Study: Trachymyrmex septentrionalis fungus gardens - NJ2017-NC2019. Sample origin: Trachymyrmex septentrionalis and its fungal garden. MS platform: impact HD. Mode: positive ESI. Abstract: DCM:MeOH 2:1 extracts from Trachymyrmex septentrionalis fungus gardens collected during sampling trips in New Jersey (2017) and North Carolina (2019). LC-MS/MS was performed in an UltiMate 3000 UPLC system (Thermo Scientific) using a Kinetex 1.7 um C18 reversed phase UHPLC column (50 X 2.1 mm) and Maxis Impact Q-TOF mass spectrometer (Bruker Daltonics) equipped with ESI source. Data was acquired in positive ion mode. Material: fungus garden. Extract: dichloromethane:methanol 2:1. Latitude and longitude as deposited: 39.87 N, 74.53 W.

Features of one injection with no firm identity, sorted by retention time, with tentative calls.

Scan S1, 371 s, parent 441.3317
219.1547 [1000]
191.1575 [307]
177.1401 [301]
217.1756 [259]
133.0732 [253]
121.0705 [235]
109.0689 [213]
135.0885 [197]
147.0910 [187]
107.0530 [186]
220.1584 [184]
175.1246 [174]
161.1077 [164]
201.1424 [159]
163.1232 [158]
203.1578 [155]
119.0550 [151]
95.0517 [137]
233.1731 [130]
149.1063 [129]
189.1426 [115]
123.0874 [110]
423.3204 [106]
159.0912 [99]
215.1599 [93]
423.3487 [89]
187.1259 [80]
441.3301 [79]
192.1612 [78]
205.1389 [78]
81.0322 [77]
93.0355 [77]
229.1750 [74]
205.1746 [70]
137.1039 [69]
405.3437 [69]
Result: Precursor loses H2O to 423.3204. By mass alone: 163.1232 C10H15N2+, 161.1077 C10H13N2+, 159.0912 C10H11N2+.

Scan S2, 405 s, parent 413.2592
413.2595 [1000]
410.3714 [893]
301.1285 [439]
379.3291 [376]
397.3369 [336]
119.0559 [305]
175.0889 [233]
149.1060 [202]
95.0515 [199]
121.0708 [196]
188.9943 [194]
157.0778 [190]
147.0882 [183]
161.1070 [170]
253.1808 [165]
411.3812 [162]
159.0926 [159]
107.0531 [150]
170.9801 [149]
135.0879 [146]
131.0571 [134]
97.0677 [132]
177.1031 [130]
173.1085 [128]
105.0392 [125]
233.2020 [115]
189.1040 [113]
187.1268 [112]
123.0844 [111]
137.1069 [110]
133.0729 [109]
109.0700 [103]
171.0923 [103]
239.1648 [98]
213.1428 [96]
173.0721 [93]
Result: By mass alone: 161.1070 C10H13N2+, 137.1069 C8H13N2+.

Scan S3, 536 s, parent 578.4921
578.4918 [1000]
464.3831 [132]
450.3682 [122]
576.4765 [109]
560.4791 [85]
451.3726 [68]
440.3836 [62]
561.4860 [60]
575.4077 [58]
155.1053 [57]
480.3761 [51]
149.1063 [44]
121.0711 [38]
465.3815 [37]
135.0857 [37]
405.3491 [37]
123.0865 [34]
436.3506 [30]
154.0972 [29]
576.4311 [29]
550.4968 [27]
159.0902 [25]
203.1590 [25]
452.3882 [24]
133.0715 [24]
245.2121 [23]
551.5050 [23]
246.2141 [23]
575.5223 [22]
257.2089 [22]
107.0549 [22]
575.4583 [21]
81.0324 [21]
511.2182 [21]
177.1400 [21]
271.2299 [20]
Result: Precursor loses CO to 550.4968. By mass alone: 154.0972 C7H12N3O+.
